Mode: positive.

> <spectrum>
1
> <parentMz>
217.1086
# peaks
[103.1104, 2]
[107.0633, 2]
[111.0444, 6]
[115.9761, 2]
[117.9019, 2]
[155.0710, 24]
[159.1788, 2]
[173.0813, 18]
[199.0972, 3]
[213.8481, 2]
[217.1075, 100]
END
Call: Formula candidates: C10H17O5+ 0.75. The first would be C10H16O5 as [M+H]+. If C10H17O5+: main product ions: 199.0972 C10H15O4+, 173.0813 C8H13O4+, 155.0710 C8H11O3+, 111.0444 C6H7O2+. Precursor loses H2O to 199.0972. It comes off at 28 s.

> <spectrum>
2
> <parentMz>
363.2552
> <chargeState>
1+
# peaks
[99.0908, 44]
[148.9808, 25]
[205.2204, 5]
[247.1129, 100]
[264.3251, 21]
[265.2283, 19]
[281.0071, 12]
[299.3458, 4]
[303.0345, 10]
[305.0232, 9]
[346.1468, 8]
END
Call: Best ion formula, uncertain: C22H35O4+. This scan alone may not settle the call. Much of the strong signal is not assigned to this ion. It comes off at 32 s.

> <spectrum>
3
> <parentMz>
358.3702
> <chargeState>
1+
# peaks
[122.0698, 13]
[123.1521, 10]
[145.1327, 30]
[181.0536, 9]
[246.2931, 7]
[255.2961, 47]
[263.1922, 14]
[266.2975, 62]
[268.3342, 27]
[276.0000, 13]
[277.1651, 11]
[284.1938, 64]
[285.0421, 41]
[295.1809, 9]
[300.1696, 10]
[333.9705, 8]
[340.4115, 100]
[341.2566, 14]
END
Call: Ion formula C22H48NO2+; adduct and structure open. This scan alone may not settle the call. Much of the strong signal is not assigned to this ion. It comes off at 26 s.

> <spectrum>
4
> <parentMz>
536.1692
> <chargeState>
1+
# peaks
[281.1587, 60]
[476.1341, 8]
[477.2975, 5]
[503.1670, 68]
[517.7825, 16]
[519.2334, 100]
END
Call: Likely siloxane background ion. This scan alone may not settle the call. It comes off at 21 s.

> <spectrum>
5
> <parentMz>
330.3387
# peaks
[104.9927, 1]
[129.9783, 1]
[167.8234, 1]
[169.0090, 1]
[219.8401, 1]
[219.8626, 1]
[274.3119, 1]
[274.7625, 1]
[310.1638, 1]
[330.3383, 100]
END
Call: Best ion formula, uncertain: C20H44NO2+. This scan alone may not settle the call. It comes off at 37 s.

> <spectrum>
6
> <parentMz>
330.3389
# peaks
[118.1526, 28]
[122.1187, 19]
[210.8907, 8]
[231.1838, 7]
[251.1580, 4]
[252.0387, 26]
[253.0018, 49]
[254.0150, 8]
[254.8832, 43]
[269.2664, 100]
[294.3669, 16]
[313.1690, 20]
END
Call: Best ion formula, uncertain: C20H44NO2+. This scan alone may not settle the call. Much of the strong signal is not assigned to this ion. It comes off at 27 s.

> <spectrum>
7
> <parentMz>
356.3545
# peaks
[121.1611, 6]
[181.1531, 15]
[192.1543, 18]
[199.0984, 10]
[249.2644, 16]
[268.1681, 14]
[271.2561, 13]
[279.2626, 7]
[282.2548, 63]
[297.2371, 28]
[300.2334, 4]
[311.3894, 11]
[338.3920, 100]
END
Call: Best ion formula, uncertain: C22H46NO2+. This scan alone may not settle the call. Much of the strong signal is not assigned to this ion. It comes off at 23 s.

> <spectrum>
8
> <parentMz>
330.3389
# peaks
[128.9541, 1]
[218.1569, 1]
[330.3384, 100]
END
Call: Best ion formula, uncertain: C20H44NO2+. This scan alone may not settle the call. It comes off at 26 s.

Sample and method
Sample origin: Homo sapiens
Mass spectrometer: LTQ Orbitrap Velos
Study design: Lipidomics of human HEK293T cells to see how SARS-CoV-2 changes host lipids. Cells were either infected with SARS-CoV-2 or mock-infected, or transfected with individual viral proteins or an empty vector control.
This injection: time: 48 h; strain: HEK293T; material: cells; treatment: viral protein NSP5 plasmid
Dataset: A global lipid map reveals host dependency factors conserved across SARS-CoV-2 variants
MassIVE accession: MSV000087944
